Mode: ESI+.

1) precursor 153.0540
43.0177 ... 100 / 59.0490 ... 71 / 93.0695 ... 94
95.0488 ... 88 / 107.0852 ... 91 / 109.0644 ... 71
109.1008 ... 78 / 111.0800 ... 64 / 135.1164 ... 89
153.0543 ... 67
C8H9O3+; most likely C8H8O3 as [M+H]+. No structure assigned. Confidence 0.89. RT = 34.8 min.
Peaks: 153.0543 precursor; 109.0644 C7H9O+ (loss of CO2); 95.0488 C6H7O+ (loss of C2H2O2); 43.0177 C2H3O+ (loss of C6H6O2)

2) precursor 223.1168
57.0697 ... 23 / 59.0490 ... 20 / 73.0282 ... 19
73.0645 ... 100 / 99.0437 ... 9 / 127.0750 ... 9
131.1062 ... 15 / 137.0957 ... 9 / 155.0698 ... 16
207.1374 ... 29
C9H19O6+; most likely C9H18O6 as [M+H]+. No structure assigned. Confidence 0.86. RT = 34.8 min.
Peaks: 155.0698 C8H11O3+ (loss of CH8O3); 131.1062 C7H15O2+ (loss of C2H4O4); 127.0750 C7H11O2+ (loss of C2H8O4); 99.0437 C5H7O2+ (loss of C4H12O4); 73.0645 C4H9O+ (loss of C5H10O5); 73.0282 C3H5O2+ (loss of C6H14O4); 59.0490 C3H7O+ (loss of C6H12O5); 57.0697 C4H9+ (loss of C5H10O6)

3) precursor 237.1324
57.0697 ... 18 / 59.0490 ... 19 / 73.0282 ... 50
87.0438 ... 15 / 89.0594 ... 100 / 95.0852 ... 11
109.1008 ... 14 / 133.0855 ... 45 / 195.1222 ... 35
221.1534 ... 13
C10H21O6+; most likely C10H20O6 as [M+H]+. No structure assigned. Confidence 0.87. RT = 34.8 min.
Peaks: 195.1222 C8H19O5+ (loss of C2H2O); 133.0855 C6H13O3+ (loss of C4H8O3); 109.1008 C8H13+ (loss of C2H8O6); 95.0852 C7H11+ (loss of C3H10O6); 89.0594 C4H9O2+ (loss of C6H12O4); 87.0438 C4H7O2+ (loss of C6H14O4); 73.0282 C3H5O2+ (loss of C7H16O4); 59.0490 C3H7O+ (loss of C7H14O5); 57.0697 C4H9+ (loss of C6H12O6)

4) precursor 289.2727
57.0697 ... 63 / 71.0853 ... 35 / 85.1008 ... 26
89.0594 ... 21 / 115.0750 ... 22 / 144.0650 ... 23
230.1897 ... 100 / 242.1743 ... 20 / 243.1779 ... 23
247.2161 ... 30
C17H37O3+; most likely C17H36O3 as [M+H]+. No structure assigned. Confidence 0.88. RT = 34.8 min.
Peaks: 115.0750 C6H11O2+ (loss of C11H26O); 85.1008 C6H13+; 71.0853 C5H11+; 57.0697 C4H9+

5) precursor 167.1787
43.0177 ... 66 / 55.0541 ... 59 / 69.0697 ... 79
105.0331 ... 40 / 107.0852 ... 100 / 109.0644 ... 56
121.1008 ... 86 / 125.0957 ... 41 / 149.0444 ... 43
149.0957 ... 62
Composition C12H23+; not identified further. RT = 34.8 min

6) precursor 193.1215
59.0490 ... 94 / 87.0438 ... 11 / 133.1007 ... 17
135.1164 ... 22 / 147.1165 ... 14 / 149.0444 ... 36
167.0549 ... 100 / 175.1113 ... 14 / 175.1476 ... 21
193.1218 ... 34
C12H17O2+; most likely C12H16O2 as [M+H]+. No structure assigned. Confidence 0.85. RT = 34.8 min.
Peaks: 193.1218 precursor; 175.1113 C12H15O+ (loss of H2O); 147.1165 C11H15+ (loss of CH2O2); 135.1164 C10H15+ (loss of C2H2O2); 133.1007 C10H13+ (loss of C2H4O2); 87.0438 C4H7O2+ (loss of C8H10); 59.0490 C3H7O+ (loss of C9H10O)

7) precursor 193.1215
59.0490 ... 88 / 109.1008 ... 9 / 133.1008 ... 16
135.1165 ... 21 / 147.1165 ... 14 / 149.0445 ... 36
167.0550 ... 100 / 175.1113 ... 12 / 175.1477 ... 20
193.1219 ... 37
C12H17O2+; most likely C12H16O2 as [M+H]+. No structure assigned. RT = 34.8 min

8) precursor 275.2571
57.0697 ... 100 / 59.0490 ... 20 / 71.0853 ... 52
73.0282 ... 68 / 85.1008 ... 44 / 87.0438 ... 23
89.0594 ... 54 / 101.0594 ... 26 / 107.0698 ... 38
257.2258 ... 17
Likely 2-(2-dodecoxyethoxy)ethanol, CCCCCCCCCCCCOCCOCCO or a close isomer (C16H34O3, [M+H]+). Likely class: Organooxygen compounds. Confidence 0.71. RT = 34.8 min.
Peaks: 107.0698 C4H11O3+ (loss of C12H24); 101.0594 C5H9O2+ (loss of C11H26O); 87.0438 C4H7O2+ (loss of C12H28O); 85.1008 C6H13+ (loss of C10H22O3); 73.0282 C3H5O2+; 71.0853 C5H11+; 59.0490 C3H7O+; 57.0697 C4H9+
Possible structures for C16H34O3 [M+H]+ (probability): 2-(2-dodecoxyethoxy)ethanol, CCCCCCCCCCCCOCCOCCO: 0.71; other: 0.29

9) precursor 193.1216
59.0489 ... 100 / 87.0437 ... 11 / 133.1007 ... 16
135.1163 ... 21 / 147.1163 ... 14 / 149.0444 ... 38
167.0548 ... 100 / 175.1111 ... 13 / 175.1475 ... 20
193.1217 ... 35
C12H17O2+; most likely C12H16O2 as [M+H]+. No structure assigned. Confidence 0.85. RT = 34.8 min.
Peaks: 193.1217 precursor; 175.1111 C12H15O+ (loss of H2O); 147.1163 C11H15+ (loss of CH2O2); 135.1163 C10H15+ (loss of C2H2O2); 133.1007 C10H13+ (loss of C2H4O2); 87.0437 C4H7O2+ (loss of C8H10); 59.0489 C3H7O+ (loss of C9H10O)

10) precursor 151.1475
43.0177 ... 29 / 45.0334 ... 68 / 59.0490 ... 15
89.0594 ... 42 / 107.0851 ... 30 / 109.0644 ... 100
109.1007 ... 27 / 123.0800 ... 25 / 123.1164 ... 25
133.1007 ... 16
Best ion formula, uncertain: C11H19+. Some main peaks are unassigned, so the spectrum may be mixed. RT = 34.9 min

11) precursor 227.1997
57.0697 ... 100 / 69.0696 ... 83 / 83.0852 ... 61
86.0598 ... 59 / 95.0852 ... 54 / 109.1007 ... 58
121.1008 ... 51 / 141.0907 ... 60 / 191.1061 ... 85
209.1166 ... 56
A weak lead: FA 14:1, C14H26O2, [M+H]+. Confidence 0.55. RT = 34.9 min.
Peaks: 141.0907 C8H13O2+ (loss of C6H14); 121.1008 C9H13+ (loss of C5H14O2); 109.1007 C8H13+ (loss of C6H14O2); 95.0852 C7H11+ (loss of C7H16O2); 83.0852 C6H11+ (loss of C8H16O2); 69.0696 C5H9+ (loss of C9H18O2); 57.0697 C4H9+ (loss of C10H18O2)

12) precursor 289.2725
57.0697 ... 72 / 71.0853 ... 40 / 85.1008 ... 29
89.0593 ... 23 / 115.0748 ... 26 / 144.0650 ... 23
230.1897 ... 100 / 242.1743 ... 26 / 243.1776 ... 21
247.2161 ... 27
C17H37O3+; most likely C17H36O3 as [M+H]+. No structure assigned. Confidence 0.88. RT = 34.9 min.
Peaks: 115.0748 C6H11O2+ (loss of C11H26O); 85.1008 C6H13+; 71.0853 C5H11+; 57.0697 C4H9+

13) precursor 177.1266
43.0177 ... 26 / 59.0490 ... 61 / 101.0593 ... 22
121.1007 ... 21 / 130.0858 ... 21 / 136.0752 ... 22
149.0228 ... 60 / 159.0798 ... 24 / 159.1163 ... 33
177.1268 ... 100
C12H17O+; most likely C12H16O as [M+H]+. No structure assigned. Confidence 0.85. RT = 34.9 min.
Peaks: 177.1268 precursor; 159.1163 C12H15+ (loss of H2O); 121.1007 C9H13+ (loss of C3H4O); 59.0490 C3H7O+ (loss of C9H10); 43.0177 C2H3O+ (loss of C10H14)

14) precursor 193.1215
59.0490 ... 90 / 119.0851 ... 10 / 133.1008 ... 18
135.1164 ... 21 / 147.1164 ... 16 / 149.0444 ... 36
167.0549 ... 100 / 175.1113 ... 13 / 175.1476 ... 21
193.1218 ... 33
C12H17O2+; most likely C12H16O2 as [M+H]+. No structure assigned. Confidence 0.85. RT = 34.9 min.
Peaks: 193.1218 precursor; 175.1113 C12H15O+ (loss of H2O); 147.1164 C11H15+ (loss of CH2O2); 135.1164 C10H15+ (loss of C2H2O2); 133.1008 C10H13+ (loss of C2H4O2); 119.0851 C9H11+ (loss of C3H6O2); 59.0490 C3H7O+ (loss of C9H10O)

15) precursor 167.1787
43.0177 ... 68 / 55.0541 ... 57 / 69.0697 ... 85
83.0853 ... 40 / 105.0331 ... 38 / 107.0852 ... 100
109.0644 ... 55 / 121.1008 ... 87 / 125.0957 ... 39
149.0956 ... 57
Composition C12H23+; not identified further. RT = 34.9 min

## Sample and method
Organism or sample type: Archangium primigenium
Mass spectrometer: Orbitrap Fusion
Sample metadata: method: Orbitrap Fusion
Data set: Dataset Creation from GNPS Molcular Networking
